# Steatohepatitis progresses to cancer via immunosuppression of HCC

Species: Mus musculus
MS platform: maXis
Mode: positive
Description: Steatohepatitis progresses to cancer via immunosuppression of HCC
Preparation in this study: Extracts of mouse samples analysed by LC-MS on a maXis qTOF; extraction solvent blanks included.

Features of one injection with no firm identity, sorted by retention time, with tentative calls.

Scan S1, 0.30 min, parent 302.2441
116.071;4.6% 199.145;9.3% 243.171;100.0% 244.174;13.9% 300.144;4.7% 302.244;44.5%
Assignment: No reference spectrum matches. Tentative formulas, best first: C15H32N3O3+ (score 0.16, explains 45%). Precursor loses C3H9N to 243.171.

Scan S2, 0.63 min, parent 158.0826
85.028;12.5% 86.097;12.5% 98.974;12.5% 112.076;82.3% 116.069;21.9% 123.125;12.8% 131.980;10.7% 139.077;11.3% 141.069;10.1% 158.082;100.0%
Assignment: Best ion formula, uncertain: C7H12NO3+. This scan alone may not settle the call.

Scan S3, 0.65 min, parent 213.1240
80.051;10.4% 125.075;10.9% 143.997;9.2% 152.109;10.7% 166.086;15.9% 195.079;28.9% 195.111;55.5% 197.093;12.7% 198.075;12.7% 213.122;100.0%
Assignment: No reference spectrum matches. Formula: undetermined.

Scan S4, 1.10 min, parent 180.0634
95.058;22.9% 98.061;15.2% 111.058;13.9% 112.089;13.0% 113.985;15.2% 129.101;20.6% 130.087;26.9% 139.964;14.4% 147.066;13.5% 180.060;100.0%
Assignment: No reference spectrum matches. Formula: undetermined. By mass alone: 98.061 C5H8NO+.

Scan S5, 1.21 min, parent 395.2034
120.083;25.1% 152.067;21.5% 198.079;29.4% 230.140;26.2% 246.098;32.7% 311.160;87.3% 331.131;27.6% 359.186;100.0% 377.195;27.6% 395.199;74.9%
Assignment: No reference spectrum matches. Formula: undetermined. Precursor loses H2O to 377.195.

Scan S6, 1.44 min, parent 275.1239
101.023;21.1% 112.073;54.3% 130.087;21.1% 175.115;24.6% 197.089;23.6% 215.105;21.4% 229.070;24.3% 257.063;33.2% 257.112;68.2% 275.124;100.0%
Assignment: Best ion formula, uncertain: C11H19N2O6+.

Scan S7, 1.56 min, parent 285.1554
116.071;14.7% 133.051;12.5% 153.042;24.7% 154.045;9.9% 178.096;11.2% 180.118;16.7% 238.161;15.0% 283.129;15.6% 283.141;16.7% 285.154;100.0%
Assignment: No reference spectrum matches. Formula: undetermined. By mass alone: 116.071 C5H10NO2+.

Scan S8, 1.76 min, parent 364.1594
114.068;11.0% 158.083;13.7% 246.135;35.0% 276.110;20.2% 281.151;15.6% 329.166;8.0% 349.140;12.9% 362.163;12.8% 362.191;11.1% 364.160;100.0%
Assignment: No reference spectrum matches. Formula: undetermined.

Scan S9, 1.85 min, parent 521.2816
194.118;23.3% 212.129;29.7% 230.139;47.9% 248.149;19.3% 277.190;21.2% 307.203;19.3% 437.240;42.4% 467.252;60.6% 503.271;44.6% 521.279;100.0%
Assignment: Likely formula C22H40N4O10 ([M+H]+, ion C22H41N4O10+). Class: Carboxylic acids and derivatives. Confidence 0.88.
Peak assignments: 521.279 = precursor; 503.271 = C22H39N4O9+; 467.252 = C22H35N4O7+; 307.203 = C17H27N2O3+; 277.190 = C16H25N2O2+; 248.149 = C11H22NO5+; 230.139 = C11H20NO4+; 212.129 = C11H18NO3+; 194.118 = C11H16NO2+

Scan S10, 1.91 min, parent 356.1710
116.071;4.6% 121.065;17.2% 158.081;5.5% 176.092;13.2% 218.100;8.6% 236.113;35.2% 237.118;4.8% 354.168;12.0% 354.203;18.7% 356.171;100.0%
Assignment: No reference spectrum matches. Formula: undetermined. By mass alone: 116.071 C5H10NO2+.

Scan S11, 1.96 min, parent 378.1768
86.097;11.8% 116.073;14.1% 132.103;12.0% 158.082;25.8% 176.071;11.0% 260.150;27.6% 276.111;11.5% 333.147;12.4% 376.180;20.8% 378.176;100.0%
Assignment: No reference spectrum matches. Formula: undetermined. By mass alone: 132.103 C6H14NO2+, 86.097 C5H12N+. Commonly read as 86.097 (leucine or isoleucine immonium), though other structures fit.

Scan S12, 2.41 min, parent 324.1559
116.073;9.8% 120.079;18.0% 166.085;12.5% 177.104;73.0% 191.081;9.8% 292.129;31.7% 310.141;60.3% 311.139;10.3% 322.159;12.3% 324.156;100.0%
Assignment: Best ion formula, uncertain: C15H22N3O5+. The call may need more than this one scan. Confidence 0.54.
Chance of each structure for C15H21N3O5 [M+H]+: Gly-Thr-Phe, CC(O)C(NC(=O)CN)C(=O)NC(Cc1ccccc1)C(=O)O: 33%; not listed: 67%
Peak assignments: 324.156 = precursor; 310.141 = C14H20N3O5+; 292.129 = C14H18N3O4+; 191.081 = C10H11N2O2+; 177.104 = C10H13N2O+

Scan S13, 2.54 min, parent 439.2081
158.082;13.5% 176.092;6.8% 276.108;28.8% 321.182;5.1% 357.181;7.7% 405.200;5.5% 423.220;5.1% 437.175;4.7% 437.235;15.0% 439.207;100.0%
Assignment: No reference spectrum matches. Formula: undetermined.

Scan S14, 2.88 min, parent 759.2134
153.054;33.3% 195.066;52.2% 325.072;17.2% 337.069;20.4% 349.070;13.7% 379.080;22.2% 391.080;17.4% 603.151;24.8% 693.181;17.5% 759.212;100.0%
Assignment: Best ion formula, uncertain: C36H39O18+. Confidence 0.58.
Peak assignments: 759.212 = precursor; 693.181 = C35H33O15+; 391.080 = C22H15O7+; 379.080 = C21H15O7+; 349.070 = C20H13O6+; 337.069 = C19H13O6+; 325.072 = C18H13O6+; 195.066 = C10H11O4+; 153.054 = C8H9O3+

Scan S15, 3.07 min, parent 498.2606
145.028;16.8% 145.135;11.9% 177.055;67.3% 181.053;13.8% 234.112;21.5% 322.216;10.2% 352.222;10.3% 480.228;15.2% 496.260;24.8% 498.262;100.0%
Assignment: Likely Di-feruloyl-spermidine, COc1cc(C=CC(=O)NCCCCNCCCNC(=O)C=Cc2ccc(O)c(OC)c2)ccc1O or a close isomer (C27H35N3O6, [M+H]+). Confidence 0.75.
Chance of each structure for C27H35N3O6 [M+H]+: Di-feruloyl-spermidine, COc1cc(C=CC(=O)NCCCCNCCCNC(=O)C=Cc2ccc(O)c(OC)c2)ccc1O: 43%; COc1cc(C=CC(=O)NCCCCN(CCCN)C(=O)C=Cc2ccc(O)c(OC)c2)ccc1O: 10%; COc1cc(C=CC(=O)NCCCN(CCCCN)C(=O)C=Cc2ccc(O)c(OC)c2)ccc1O: 7%; COc1cc(C=CC(=O)N(CCCCNCCCN)C(=O)C=Cc2ccc(O)c(OC)c2)ccc1O: 4%; not listed: 36%
Peak assignments: 498.262 = precursor; 480.228 = C27H32N2O6+•; 352.222 = C18H30N3O4+; 322.216 = C22H28NO+; 234.112 = C13H16NO3+; 181.053 = C12H7NO+•; 177.055 = C10H9O3+; 145.135 = C7H17N2O+

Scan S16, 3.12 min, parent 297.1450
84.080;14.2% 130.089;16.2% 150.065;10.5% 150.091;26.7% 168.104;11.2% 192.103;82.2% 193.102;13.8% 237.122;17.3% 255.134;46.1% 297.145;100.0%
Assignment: Best ion formula, uncertain: C14H21N2O5+. Class: Carboxylic acids and derivatives. Confidence 0.61.
Peak assignments: 297.145 = precursor; 255.134 = C12H19N2O4+; 237.122 = C12H17N2O3+; 192.103 = C11H14NO2+; 150.091 = C9H12NO+; 84.080 = C5H10N+

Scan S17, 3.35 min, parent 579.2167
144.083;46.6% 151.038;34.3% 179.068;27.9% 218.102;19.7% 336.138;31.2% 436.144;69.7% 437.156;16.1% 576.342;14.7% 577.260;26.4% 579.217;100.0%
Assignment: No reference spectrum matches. Formula: undetermined.

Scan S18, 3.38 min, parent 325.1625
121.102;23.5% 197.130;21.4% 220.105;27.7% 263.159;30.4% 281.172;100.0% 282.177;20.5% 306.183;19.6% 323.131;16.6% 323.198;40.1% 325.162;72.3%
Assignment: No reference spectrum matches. Formula: undetermined. Precursor loses CO2 to 281.172. By mass alone: 121.102 C9H13+.

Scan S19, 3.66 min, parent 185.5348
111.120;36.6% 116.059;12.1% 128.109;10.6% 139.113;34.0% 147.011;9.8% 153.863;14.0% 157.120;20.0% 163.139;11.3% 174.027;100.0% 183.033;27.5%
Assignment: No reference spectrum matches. Formula: undetermined.

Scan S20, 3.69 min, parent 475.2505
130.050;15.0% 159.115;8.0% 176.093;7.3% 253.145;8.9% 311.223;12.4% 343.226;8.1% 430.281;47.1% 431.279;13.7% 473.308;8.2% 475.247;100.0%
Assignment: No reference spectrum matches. Formula: undetermined. By mass alone: 130.050 C5H8NO3+.

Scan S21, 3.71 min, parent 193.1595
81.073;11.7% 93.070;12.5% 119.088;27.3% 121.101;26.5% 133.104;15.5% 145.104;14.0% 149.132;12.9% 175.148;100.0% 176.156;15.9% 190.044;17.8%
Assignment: Likely formula C13H20O ([M+H]+, ion C13H21O+). Confidence 0.72.
Chance of each structure for C13H20O [M+H]+: Isospirene, CC1=CCC(C)C(C)C12C=CC(C)O2: 12%; 1-methyl-6-propan-2-yl-1,2,3,3a,5,7a-hexahydroinden-4-one, CC(C)C1=CC2C(C)CCC2C(=O)C1: 8%; 1,4,4,7a-tetramethyl-2,4,5,7a-tetrahydro-1H-inden-2-ol, CC1C(O)C=C2C(C)(C)CC=CC21C: 7%; not listed: 73%
Peak assignments: 176.156 = C13H20+•; 175.148 = C13H19+; 149.132 = C11H17+; 121.101 = C9H13+; 93.070 = C7H9+

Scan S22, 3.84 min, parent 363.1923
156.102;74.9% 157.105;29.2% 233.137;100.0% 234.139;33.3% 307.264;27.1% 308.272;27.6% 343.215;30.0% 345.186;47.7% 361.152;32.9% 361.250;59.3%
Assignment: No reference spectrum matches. Formula: undetermined.

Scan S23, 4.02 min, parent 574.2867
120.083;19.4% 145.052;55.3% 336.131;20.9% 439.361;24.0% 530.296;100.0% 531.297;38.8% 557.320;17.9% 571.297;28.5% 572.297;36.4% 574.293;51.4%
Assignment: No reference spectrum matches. Formula: undetermined. Precursor loses CO2 to 530.296.

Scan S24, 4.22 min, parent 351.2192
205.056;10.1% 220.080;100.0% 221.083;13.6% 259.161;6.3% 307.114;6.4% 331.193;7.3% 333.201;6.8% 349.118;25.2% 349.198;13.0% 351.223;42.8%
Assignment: Best ion formula, uncertain: C20H31O5+. This scan alone may not settle the call. Much of the strong signal is not assigned to this ion.

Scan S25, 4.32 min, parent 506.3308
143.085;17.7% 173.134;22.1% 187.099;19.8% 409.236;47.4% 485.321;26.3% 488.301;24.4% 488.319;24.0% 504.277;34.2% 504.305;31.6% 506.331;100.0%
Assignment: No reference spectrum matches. Formula: undetermined. Precursor loses H2O to 488.319.

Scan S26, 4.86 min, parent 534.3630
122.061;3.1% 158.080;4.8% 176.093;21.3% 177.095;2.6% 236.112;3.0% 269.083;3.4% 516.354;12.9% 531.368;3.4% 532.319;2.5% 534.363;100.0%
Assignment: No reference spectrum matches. Formula: undetermined. Precursor loses H2O to 516.354. By mass alone: 122.061 C7H8NO+.

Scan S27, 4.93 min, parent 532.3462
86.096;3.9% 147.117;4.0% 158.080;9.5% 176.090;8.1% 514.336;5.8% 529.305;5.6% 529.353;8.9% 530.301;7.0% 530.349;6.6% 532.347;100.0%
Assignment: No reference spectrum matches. Formula: undetermined. Precursor loses H2O to 514.336. By mass alone: 147.117 C11H15+, 86.096 C5H12N+. Commonly read as 86.096 (leucine or isoleucine immonium), though other structures fit.

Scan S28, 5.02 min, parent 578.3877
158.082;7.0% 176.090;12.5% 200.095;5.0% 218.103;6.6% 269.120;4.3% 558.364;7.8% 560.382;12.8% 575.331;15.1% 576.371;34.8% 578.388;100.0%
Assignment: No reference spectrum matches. Formula: undetermined. By mass alone: 158.082 C7H12NO3+.

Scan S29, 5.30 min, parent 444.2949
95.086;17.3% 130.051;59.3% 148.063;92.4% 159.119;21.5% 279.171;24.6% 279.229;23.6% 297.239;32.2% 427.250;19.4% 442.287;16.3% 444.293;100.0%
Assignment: Best ion formula, uncertain: C23H42NO7+. This scan alone may not settle the call. Much of the strong signal is not assigned to this ion.

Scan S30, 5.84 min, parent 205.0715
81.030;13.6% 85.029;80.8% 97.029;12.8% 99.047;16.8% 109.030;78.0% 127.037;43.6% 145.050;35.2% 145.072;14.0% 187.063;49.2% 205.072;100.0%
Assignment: Best ion formula, uncertain: C8H13O6+. The call may need more than this one scan. Confidence 0.74.
Peak assignments: 205.072 = precursor; 145.050 = C6H9O4+; 109.030 = C6H5O2+; 97.029 = C5H5O2+; 85.029 = C4H5O2+
